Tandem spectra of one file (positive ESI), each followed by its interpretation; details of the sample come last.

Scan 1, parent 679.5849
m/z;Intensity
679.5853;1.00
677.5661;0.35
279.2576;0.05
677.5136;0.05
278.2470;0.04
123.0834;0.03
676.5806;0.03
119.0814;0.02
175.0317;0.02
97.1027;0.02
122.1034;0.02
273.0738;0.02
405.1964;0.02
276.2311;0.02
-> Ion formula probably C42H79O6+. A better scan would help confirm this. Eluted at 10.0 min.

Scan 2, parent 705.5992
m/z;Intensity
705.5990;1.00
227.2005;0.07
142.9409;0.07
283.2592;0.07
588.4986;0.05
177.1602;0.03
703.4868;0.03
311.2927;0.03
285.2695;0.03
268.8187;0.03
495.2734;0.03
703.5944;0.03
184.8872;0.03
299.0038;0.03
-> Ion formula probably C42H82NaO6+. This ion alone may not settle the call. Eluted at 10.1 min.

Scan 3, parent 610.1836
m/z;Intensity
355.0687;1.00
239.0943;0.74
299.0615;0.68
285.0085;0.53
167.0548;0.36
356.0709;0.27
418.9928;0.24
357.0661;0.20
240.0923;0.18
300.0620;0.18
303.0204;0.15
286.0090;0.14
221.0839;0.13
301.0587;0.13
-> Reads as siloxane background ion. A better scan would help confirm this. Confidence 0.93. Eluted at 10.1 min.

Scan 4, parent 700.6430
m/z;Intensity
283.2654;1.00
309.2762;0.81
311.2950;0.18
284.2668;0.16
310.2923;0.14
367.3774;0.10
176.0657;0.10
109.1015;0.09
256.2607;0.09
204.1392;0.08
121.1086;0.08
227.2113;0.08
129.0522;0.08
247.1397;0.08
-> Ion formula probably C42H86NO6+. Eluted at 10.2 min.

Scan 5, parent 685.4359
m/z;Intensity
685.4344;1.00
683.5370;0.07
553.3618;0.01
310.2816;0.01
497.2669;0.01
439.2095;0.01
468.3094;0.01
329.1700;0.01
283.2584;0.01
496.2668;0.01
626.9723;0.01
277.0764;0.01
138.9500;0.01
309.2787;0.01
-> The ion is C42H63NaO4P+. This ion alone may not settle the call. Eluted at 10.3 min.

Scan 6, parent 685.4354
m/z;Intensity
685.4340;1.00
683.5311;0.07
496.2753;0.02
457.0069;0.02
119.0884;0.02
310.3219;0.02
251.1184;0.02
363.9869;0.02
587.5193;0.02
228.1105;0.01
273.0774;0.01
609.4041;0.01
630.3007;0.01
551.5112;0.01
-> The ion is C42H63NaO4P+. This ion alone may not settle the call. Eluted at 10.3 min.

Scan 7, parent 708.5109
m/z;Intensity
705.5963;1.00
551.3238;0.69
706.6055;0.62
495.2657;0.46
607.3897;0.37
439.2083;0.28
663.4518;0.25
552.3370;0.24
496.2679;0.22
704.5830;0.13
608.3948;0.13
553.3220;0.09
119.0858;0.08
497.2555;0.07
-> Losses from the precursor: C2H7N to 663.4518. Low-mass fragments fit 119.0858 C9H11+. Eluted at 10.4 min.

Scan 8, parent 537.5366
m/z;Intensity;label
282.2790;1.00;C18H36NO+
283.2839;0.22;
299.3068;0.18;C18H39N2O+
281.2937;0.13;C18H37N2+
300.3058;0.06;
318.7988;0.03;
444.8121;0.03;
326.8255;0.03;
254.2451;0.03;
343.8214;0.02;
310.3116;0.02;
381.8015;0.02;
-> Tentatively N-[2-(hexadecanoylamino)ethyl]hexadecanamide, CCCCCCCCCCCCCCCC(=O)NCCNC(=O)CCCCCCCCCCCCCCC or a related isomer (C34H68N2O2, [M+H]+). Confidence 0.65. Eluted at 10.4 min.
Candidates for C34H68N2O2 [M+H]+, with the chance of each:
  N-[2-(hexadecanoylamino)ethyl]hexadecanamide, CCCCCCCCCCCCCCCC(=O)NCCNC(=O)CCCCCCCCCCCCCCC (0.65)
  other (0.35)

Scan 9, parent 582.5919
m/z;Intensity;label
282.2795;1.00;C18H36NO+
299.3052;0.36;C18H39N2O+
281.2949;0.29;C18H37N2+
283.2800;0.29;
300.3080;0.20;
537.5338;0.07;C34H69N2O2+ (loss of C2H7N)
538.5386;0.06;
327.2196;0.03;
233.2075;0.02;
310.3094;0.02;
286.9743;0.02;
284.2931;0.02;
-> Tentatively N-[2-(hexadecanoylamino)ethyl]octadecanamide, CCCCCCCCCCCCCCCCCC(=O)NCCNC(=O)CCCCCCCCCCCCCCC or a related isomer (C36H72N2O2, [M+NH4]+). Confidence 0.70. Eluted at 10.4 min.
Candidates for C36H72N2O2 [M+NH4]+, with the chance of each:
  N-[2-(hexadecanoylamino)ethyl]octadecanamide, CCCCCCCCCCCCCCCCCC(=O)NCCNC(=O)CCCCCCCCCCCCCCC (0.70)
  other (0.30)

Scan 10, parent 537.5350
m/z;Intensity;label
282.2790;1.00;C18H36NO+
283.2818;0.18;
281.2935;0.17;C18H37N2+
299.3061;0.13;C18H39N2O+
284.2849;0.03;
300.3141;0.03;
-> Tentatively N-[2-(hexadecanoylamino)ethyl]hexadecanamide, CCCCCCCCCCCCCCCC(=O)NCCNC(=O)CCCCCCCCCCCCCCC or a related isomer (C34H68N2O2, [M+H]+). Confidence 0.68. Eluted at 10.4 min.
Candidates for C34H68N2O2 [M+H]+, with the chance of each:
  N-[2-(hexadecanoylamino)ethyl]hexadecanamide, CCCCCCCCCCCCCCCC(=O)NCCNC(=O)CCCCCCCCCCCCCCC (0.68)
  other (0.32)

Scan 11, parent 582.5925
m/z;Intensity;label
282.2789;1.00;C18H36NO+
299.3058;0.37;C18H39N2O+
281.2943;0.25;C18H37N2+
283.2832;0.23;
300.3114;0.07;
537.5329;0.07;C34H69N2O2+ (loss of C2H7N)
254.2450;0.02;
284.2861;0.02;
-> Likely N-[2-(hexadecanoylamino)ethyl]octadecanamide, CCCCCCCCCCCCCCCCCC(=O)NCCNC(=O)CCCCCCCCCCCCCCC or a close isomer (C36H72N2O2, [M+NH4]+). Confidence 0.71. Eluted at 10.4 min.
Candidates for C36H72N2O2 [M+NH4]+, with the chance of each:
  N-[2-(hexadecanoylamino)ethyl]octadecanamide, CCCCCCCCCCCCCCCCCC(=O)NCCNC(=O)CCCCCCCCCCCCCCC (0.71)
  other (0.29)

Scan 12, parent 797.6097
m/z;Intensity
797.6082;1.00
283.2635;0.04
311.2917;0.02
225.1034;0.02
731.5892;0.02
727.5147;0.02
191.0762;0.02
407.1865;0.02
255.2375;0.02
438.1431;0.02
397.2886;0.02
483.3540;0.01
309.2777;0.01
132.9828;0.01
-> Ion formula probably C44H86NaO10+. This ion alone may not settle the call. Eluted at 10.5 min.

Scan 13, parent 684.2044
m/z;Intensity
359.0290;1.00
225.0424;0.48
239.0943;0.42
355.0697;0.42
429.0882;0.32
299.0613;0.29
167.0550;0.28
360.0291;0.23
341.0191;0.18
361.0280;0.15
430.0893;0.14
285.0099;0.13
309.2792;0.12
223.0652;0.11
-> Reads as siloxane background ion. Confidence 0.95. Eluted at 10.7 min.

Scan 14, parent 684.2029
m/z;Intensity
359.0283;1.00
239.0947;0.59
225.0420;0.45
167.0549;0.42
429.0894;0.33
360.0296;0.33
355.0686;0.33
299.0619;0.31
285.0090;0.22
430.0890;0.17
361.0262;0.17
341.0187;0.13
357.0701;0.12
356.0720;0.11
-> Reads as siloxane background ion. Confidence 0.95. Eluted at 10.7 min.

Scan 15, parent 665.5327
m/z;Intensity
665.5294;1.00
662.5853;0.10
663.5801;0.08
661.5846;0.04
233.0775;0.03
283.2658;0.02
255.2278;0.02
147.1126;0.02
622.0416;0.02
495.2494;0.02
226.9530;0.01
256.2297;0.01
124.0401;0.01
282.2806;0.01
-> Reads as inorganic or metal-containing ion. A better scan would help confirm this. Confidence 0.78. Eluted at 10.7 min.

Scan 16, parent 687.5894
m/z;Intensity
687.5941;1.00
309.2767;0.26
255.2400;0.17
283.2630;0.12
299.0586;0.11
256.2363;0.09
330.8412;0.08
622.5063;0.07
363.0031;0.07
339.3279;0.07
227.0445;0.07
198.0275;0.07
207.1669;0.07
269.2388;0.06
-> Unassigned. Eluted at 10.8 min.

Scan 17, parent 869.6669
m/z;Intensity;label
869.6671;1.00;C55H90NaO6+ precursor
283.2611;0.11;C18H35O2+
284.2646;0.06;
285.2734;0.01;
866.6325;0.01;
118.9577;0.01;
357.1037;0.01;
221.9243;0.01;
317.0861;0.01;
130.9685;0.01;
290.2453;0.01;
304.9742;0.01;
453.1358;0.01;
226.9175;0.01;
-> Ion formula probably C55H90NaO6+. Eluted at 11.1 min.

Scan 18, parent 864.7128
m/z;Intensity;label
283.2620;1.00;C18H35O2+
284.2652;0.21;
285.2658;0.03;
864.7101;0.03;C55H94NO6+ precursor
312.2962;0.02;
-> Ion formula probably C55H94NO6+. Eluted at 11.1 min.

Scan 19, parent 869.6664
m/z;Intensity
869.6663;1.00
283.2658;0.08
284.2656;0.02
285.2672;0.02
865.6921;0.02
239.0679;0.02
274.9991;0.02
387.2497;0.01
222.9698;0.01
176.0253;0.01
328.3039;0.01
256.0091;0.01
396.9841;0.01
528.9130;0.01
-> Ion formula probably C55H90NaO6+. This ion alone may not settle the call. Eluted at 11.2 min.

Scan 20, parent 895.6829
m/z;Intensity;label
895.6846;1.00;C50H96NaO11+ precursor
309.2802;0.06;C20H37O2+
283.2643;0.04;C18H35O2+
284.2644;0.04;
310.2798;0.02;
311.2911;0.01;C20H39O2+
893.7329;0.01;
394.2735;0.01;
488.0502;0.01;
176.0147;0.01;
785.6553;0.01;C48H90NaO6+ (loss of C2H6O5)
429.0829;0.01;
148.1257;0.01;
656.9967;0.01;
-> Ion formula probably C50H96NaO11+. This ion alone may not settle the call. Confidence 0.67. Eluted at 11.2 min.

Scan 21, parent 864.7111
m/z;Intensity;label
283.2618;1.00;C18H35O2+
284.2616;0.25;
312.3052;0.09;
255.2265;0.08;
311.2878;0.08;
285.2670;0.07;
283.3097;0.06;
107.0868;0.05;
257.0351;0.05;
433.3248;0.05;
713.5440;0.05;
213.0297;0.04;
745.4490;0.04;
445.1531;0.04;
-> Ion formula probably C55H94NO6+. Eluted at 11.2 min.

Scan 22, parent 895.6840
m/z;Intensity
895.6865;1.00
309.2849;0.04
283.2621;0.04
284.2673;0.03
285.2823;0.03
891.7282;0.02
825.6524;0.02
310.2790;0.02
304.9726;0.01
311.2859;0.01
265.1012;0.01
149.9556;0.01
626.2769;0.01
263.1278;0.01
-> Ion formula probably C50H96NaO11+. This ion alone may not settle the call. Eluted at 11.2 min.

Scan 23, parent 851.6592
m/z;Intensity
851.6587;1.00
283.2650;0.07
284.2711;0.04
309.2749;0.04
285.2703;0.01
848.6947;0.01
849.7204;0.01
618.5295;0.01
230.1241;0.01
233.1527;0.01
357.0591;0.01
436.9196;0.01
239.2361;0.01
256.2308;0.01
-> Ion formula probably C48H92NaO10+. This ion alone may not settle the call. Eluted at 11.3 min.

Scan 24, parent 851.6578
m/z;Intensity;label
851.6580;1.00;C48H92NaO10+ precursor
283.2627;0.02;C18H35O2+
309.2787;0.01;C20H37O2+
284.2693;0.01;
310.2797;0.01;
-> Ion C48H92NaO10+, likely [M+Na]+ of C48H92O10; structure open. Likely class: Glycerolipids. This ion alone may not settle the call. Confidence 0.84. Eluted at 11.3 min.

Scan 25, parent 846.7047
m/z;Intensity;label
309.2785;1.00;C20H37O2+
283.2629;0.92;C18H35O2+
284.2676;0.23;
310.2820;0.15;
151.1523;0.04;
311.2801;0.04;
123.1187;0.03;
121.0979;0.03;
137.1701;0.03;
372.3127;0.03;
657.0289;0.03;
199.1286;0.02;
671.4366;0.02;
843.4756;0.02;
-> Ion C48H96NO10+, likely [M+NH4]+ of C48H92O10; structure open. Likely class: Glycerolipids. Confidence 0.88. Eluted at 11.3 min.
Candidates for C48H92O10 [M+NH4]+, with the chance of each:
  CCCCCCCCC=CCCCCCCCC(=O)OCCOCCOCCOCCOCCOCCOCCOC(=O)CCCCCCCCCCCCCCC (in silico) (0.22)
  other (0.78)

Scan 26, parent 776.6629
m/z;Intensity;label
283.2627;1.00;C18H35O2+
284.2682;0.16;
255.2294;0.05;C16H31O2+
311.2908;0.04;
-> Ion formula probably C44H90NO9+. Confidence 0.66. Eluted at 11.3 min.
Candidates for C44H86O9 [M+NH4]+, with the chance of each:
  CCCCCCCCCCCCCCCC(=O)OCCOCCOCCOCCOCCOCCOC(=O)CCCCCCCCCCCCCCC (0.45)
  other (0.55)

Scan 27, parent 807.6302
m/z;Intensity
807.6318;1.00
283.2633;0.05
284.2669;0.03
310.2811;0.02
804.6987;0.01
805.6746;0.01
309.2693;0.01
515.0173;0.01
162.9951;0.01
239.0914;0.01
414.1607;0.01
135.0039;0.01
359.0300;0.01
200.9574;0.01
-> Ion formula probably C46H88NaO9+. This ion alone may not settle the call. Eluted at 11.3 min.

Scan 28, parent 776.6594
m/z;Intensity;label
283.2630;1.00;C18H35O2+
284.2654;0.18;
311.2921;0.05;C20H39O2+
255.2340;0.04;
285.2652;0.03;
-> Ion formula probably C44H90NO9+. Confidence 0.66. Eluted at 11.4 min.
Candidates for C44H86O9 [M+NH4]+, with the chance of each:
  CCCCCCCCCCCCCCCC(=O)OCCOCCOCCOCCOCCOCCOC(=O)CCCCCCCCCCCCCCC (0.45)
  other (0.55)

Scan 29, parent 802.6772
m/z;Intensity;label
283.2622;1.00;C18H35O2+
309.2784;0.88;C20H37O2+
284.2713;0.15;
310.2827;0.14;
311.2926;0.06;C20H39O2+
799.6374;0.03;
135.1176;0.03;
123.1150;0.03;
379.1300;0.03;
319.0407;0.03;
389.2632;0.03;
349.1549;0.03;
191.1733;0.03;
265.2448;0.03;
-> Ion formula probably C46H92NO9+. Confidence 0.71. Eluted at 11.4 min.
Candidates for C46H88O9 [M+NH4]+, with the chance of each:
  CCCCCCCCC=CCCCCCCCC(=O)OCCOCCOCCOCCOCCOCCOC(=O)CCCCCCCCCCCCCCC (in silico) (0.19)
  other (0.81)

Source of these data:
Species: Actinomycetes
Study: T ISH SEVEN STRAIN MODELLING
Accession: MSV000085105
